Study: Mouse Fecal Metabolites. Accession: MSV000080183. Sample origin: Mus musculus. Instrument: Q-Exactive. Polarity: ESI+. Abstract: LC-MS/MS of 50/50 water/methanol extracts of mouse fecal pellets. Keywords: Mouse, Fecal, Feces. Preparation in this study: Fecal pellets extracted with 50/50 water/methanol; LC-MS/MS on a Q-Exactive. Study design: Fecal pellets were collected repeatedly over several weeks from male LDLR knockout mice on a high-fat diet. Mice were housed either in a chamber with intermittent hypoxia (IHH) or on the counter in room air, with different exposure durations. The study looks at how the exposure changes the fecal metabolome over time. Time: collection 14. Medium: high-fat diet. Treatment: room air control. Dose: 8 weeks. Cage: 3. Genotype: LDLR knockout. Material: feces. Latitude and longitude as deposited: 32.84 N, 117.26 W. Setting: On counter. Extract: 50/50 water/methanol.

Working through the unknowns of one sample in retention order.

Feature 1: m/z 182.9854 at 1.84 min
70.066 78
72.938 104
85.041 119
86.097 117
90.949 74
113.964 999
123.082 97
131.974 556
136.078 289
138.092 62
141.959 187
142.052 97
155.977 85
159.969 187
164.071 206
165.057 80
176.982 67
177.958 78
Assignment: Reads as iron adduct ion (FeC5H7N2O2+).

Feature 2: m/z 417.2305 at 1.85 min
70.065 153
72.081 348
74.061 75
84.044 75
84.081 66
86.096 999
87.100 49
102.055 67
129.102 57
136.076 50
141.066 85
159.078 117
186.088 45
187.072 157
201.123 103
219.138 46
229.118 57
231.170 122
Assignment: Fragments with one fitting formula: 136.076 C8H10NO+, 102.055 C4H8NO2+, 86.096 C5H12N+, 84.081 C5H10N+, 84.044 C4H6NO+, 74.061 C3H8NO+, 72.081 C4H10N+, 70.065 C4H8N+. Commonly read as 86.096 (leucine or isoleucine immonium), 70.065 (proline immonium), though other structures fit. No confident formula. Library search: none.

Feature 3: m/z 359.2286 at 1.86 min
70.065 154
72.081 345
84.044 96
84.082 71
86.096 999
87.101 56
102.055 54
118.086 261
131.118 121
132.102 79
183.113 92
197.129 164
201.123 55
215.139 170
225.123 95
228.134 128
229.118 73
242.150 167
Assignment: Tentatively Ile-Gln-Val, CCC(C)C(N)C(=O)NC(CCC(N)=O)C(=O)NC(C(=O)O)C(C)C or a related isomer (C16H30N4O5, [M+H]+). Class: Carboxylic acids and derivatives.
Structure candidates for C16H30N4O5 [M+H]+, most likely first: Ile-Gln-Val, CCC(C)C(N)C(=O)NC(CCC(N)=O)C(=O)NC(C(=O)O)C(C)C (0.38) | Leu-Gln-Val, CC(C)CC(N)C(=O)NC(CCC(N)=O)C(=O)NC(C(=O)O)C(C)C (0.11) | something else (0.51)
Assigned peaks: 70.065 = C4H8N+ | 72.081 = C4H10N+ | 84.044 = C4H6NO+ | 84.082 = C5H10N+ | 86.096 = C5H12N+ | 102.055 = C4H8NO2+ | 118.086 = C5H12NO2+ | 131.118 = C6H15N2O+ | 132.102 = C6H14NO2+ | 183.113 = C9H15N2O2+ (C7H16N2O3 lost) | 197.129 = C10H17N2O2+ (C6H14N2O3 lost) | 201.123 = C9H17N2O3+ (C7H14N2O2 lost) | 215.139 = C10H19N2O3+ (C6H12N2O2 lost) | 225.123 = C11H17N2O3+ (C5H14N2O2 lost) | 228.134 = C10H18N3O3+ (C6H13NO2 lost) | 229.118 = C10H17N2O4+ (C6H14N2O lost) | 242.150 = C11H20N3O3+ (C5H11NO2 lost)

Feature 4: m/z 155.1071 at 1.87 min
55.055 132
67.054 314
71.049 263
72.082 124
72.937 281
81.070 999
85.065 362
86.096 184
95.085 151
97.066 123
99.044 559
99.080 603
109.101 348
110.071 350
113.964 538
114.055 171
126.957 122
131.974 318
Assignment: Neutral losses: CH2O2 to 109.101, C4H8 to 99.044, C2H4O2 to 95.085. Fragments with one fitting formula: 109.101 C8H13+, 97.066 C6H9O+, 95.085 C7H11+, 86.096 C5H12N+, 81.070 C6H9+, 71.049 C4H7O+, 67.054 C5H7+, 55.055 C4H7+. Commonly read as 86.096 (leucine or isoleucine immonium), though other structures fit. No confident formula. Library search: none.

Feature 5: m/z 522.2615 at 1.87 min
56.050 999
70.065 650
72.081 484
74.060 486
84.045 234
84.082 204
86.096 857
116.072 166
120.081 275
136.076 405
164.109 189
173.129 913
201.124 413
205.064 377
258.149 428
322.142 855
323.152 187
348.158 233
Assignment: Fragments with one fitting formula: 136.076 C8H10NO+, 120.081 C8H10N+, 86.096 C5H12N+, 84.082 C5H10N+, 84.045 C4H6NO+, 74.060 C3H8NO+, 72.081 C4H10N+, 70.065 C4H8N+, 56.050 C3H6N+. Commonly read as 136.076 (tyrosine immonium), 120.081 (phenylalanine immonium), 86.096 (leucine or isoleucine immonium), though other structures fit. No confident formula. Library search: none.

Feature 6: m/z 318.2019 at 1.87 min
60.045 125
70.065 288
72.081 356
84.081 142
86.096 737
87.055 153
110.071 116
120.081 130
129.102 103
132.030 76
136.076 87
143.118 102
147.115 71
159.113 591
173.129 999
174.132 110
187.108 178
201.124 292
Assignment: Tentatively Ser-Val-Leu, CC(C)CC(NC(=O)C(NC(=O)C(N)CO)C(C)C)C(=O)O or a related isomer (C14H27N3O5, [M+H]+). Class: Carboxylic acids and derivatives.
Structure candidates for C14H27N3O5 [M+H]+, most likely first: Ser-Val-Ile, CCC(C)C(NC(=O)C(NC(=O)C(N)CO)C(C)C)C(=O)O (0.20) | Ser-Val-Leu, CC(C)CC(NC(=O)C(NC(=O)C(N)CO)C(C)C)C(=O)O (0.15) | Ser-Leu-Val, CC(C)CC(NC(=O)C(N)CO)C(=O)NC(C(=O)O)C(C)C (0.07) | something else (0.58)
Assigned peaks: 60.045 = C2H6NO+ | 70.065 = C4H8N+ | 72.081 = C4H10N+ | 84.081 = C5H10N+ | 86.096 = C5H12N+ | 87.055 = C3H7N2O+ | 110.071 = C5H8N3+ | 120.081 = C8H10N+ (C6H18N2O5 lost) | 129.102 = C6H13N2O+ (C8H15NO4 lost) | 132.030 = C4H6NO4+ (C10H22N2O lost) | 136.076 = C8H10NO+ (C6H18N2O4 lost) | 143.118 = C7H15N2O+ (C7H13NO4 lost) | 159.113 = C7H15N2O2+ (C7H13NO3 lost) | 173.129 = C8H17N2O2+ (C6H11NO3 lost) | 187.108 = C8H15N2O3+ (C6H13NO2 lost) | 201.124 = C9H17N2O3+ (C5H11NO2 lost)

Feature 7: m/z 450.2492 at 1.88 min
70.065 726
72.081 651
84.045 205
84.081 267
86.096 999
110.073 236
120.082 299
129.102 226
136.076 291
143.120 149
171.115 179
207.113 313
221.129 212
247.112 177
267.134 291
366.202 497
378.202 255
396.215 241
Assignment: Fragments with one fitting formula: 136.076 C8H10NO+, 86.096 C5H12N+, 84.081 C5H10N+, 84.045 C4H6NO+, 72.081 C4H10N+, 70.065 C4H8N+. Commonly read as 136.076 (tyrosine immonium), 86.096 (leucine or isoleucine immonium), 84.081 (lysine or pipecolate immonium), though other structures fit. No confident formula. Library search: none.

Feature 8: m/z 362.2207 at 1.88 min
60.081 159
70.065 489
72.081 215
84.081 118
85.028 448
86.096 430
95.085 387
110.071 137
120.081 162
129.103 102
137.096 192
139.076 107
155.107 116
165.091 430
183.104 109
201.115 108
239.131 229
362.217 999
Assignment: Fragments with one fitting formula: 137.096 C9H13O+, 129.103 C6H13N2O+, 120.081 C8H10N+, 95.085 C7H11+, 86.096 C5H12N+, 85.028 C4H5O2+, 84.081 C5H10N+, 72.081 C4H10N+, 70.065 C4H8N+, 60.081 C3H10N+. Commonly read as 120.081 (phenylalanine immonium), 86.096 (leucine or isoleucine immonium), 85.028 (the acylcarnitine marker), though other structures fit. No confident formula. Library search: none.

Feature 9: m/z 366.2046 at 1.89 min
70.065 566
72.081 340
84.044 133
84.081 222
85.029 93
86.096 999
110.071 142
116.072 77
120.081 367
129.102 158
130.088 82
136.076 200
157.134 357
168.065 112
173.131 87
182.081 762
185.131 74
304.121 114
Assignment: Tentatively Ala-Ile-Tyr, CCC(C)C(NC(=O)C(C)N)C(=O)NC(Cc1ccc(O)cc1)C(=O)O or a related isomer (C18H27N3O5, [M+H]+). Class: Polypeptides.
Structure candidates for C18H27N3O5 [M+H]+, most likely first: Ile-Ala-Tyr, CCC(C)C(N)C(=O)NC(C)C(=O)NC(Cc1ccc(O)cc1)C(=O)O (0.17) | Ala-Ile-Tyr, CCC(C)C(NC(=O)C(C)N)C(=O)NC(Cc1ccc(O)cc1)C(=O)O (0.10) | Leu-Ala-Tyr, CC(C)CC(N)C(=O)NC(C)C(=O)NC(Cc1ccc(O)cc1)C(=O)O (0.06) | something else (0.67)
Assigned peaks: 70.065 = C4H8N+ | 72.081 = C4H10N+ | 84.044 = C4H6NO+ | 84.081 = C5H10N+ | 85.029 = C4H5O2+ | 86.096 = C5H12N+ | 110.071 = C5H8N3+ | 120.081 = C8H10N+ | 129.102 = C6H13N2O+ | 136.076 = C8H10NO+ | 157.134 = C8H17N2O+ | 168.065 = C8H10NO3+ (C10H18N2O2 lost) | 182.081 = C9H12NO3+ (C9H16N2O2 lost)

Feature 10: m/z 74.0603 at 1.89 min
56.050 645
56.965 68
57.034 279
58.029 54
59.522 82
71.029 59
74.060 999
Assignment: Ion C3H8NO+, likely [M+H]+ of C3H7NO; structure open.
Structure candidates for C3H7NO [M+H]+, most likely first: Aminoacetone, CC(=O)CN (0.27) | Propanamide, CCC(N)=O (0.04) | 3-Aminopropanal, NCCC=O (0.03) | something else (0.66)
Assigned peaks: 56.050 = C3H6N+ (H2O lost) | 57.034 = C3H5O+ (NH3 lost) | 58.029 = C2H4NO+ (CH4 lost) | 74.060 = C3H8NO+ precursor

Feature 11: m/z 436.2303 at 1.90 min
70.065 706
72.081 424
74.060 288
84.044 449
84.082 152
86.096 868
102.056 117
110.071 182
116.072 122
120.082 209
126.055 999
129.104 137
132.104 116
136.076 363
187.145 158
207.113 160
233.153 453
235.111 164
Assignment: Best ion formula, uncertain: C18H34N3O9+.
Assigned peaks: 70.065 = C4H8N+ | 72.081 = C4H10N+ | 74.060 = C3H8NO+ | 84.044 = C4H6NO+ | 84.082 = C5H10N+ | 86.096 = C5H12N+ | 110.071 = C5H8N3+ | 126.055 = C6H8NO2+ | 136.076 = C8H10NO+ | 187.145 = C9H19N2O2+ | 207.113 = C11H15N2O2+ | 233.153 = C15H21O2+ | 235.111 = C17H15O+

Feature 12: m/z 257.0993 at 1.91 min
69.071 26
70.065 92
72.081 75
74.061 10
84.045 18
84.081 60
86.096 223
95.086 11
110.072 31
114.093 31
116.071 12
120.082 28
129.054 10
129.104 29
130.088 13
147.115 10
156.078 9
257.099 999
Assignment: Fragments with one fitting formula: 86.096 C5H12N+, 84.081 C5H10N+, 72.081 C4H10N+, 70.065 C4H8N+, 69.071 C5H9+. Commonly read as 86.096 (leucine or isoleucine immonium), 84.081 (lysine or pipecolate immonium), 70.065 (proline immonium), though other structures fit. No confident formula. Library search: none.

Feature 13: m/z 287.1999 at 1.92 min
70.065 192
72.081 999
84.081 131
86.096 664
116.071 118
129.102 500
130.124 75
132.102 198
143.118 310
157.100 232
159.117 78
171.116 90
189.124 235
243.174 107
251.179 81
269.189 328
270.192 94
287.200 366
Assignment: Neutral losses: H2O to 269.189. Fragments with one fitting formula: 171.116 C13H15+, 159.117 C12H15+, 86.096 C5H12N+, 84.081 C5H10N+, 72.081 C4H10N+, 70.065 C4H8N+. Commonly read as 86.096 (leucine or isoleucine immonium), 70.065 (proline immonium), though other structures fit. No confident formula. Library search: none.

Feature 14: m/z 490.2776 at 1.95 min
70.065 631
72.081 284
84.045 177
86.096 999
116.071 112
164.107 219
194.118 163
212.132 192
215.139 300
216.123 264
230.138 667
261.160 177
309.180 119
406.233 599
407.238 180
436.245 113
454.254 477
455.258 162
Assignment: Neutral losses: 3 H2O to 436.245. Fragments with one fitting formula: 116.071 C5H10NO2+, 86.096 C5H12N+, 84.045 C4H6NO+, 72.081 C4H10N+, 70.065 C4H8N+. Commonly read as 86.096 (leucine or isoleucine immonium), 84.045 (glutamate or glutamine fragment), 70.065 (proline immonium), though other structures fit. No confident formula. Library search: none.

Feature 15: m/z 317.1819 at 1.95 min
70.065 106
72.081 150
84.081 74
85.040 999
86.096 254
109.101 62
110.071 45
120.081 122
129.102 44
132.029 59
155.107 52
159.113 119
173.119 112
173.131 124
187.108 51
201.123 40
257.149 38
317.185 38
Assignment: Fragments with one fitting formula: 120.081 C8H10N+, 109.101 C8H13+, 86.096 C5H12N+, 85.040 C3H5N2O+, 84.081 C5H10N+, 72.081 C4H10N+, 70.065 C4H8N+. Commonly read as 86.096 (leucine or isoleucine immonium), though other structures fit. Tentative formulas, best first: C13H25N4O5+ 0.16. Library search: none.
